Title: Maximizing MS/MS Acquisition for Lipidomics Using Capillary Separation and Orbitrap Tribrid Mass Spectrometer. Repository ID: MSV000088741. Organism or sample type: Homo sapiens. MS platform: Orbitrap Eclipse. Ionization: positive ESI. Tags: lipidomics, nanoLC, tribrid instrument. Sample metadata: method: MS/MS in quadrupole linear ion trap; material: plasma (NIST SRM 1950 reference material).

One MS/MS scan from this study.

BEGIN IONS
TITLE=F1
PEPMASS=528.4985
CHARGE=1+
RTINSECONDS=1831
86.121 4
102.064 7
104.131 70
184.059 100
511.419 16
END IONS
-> Best ion formula, uncertain: C32H66NO4+.
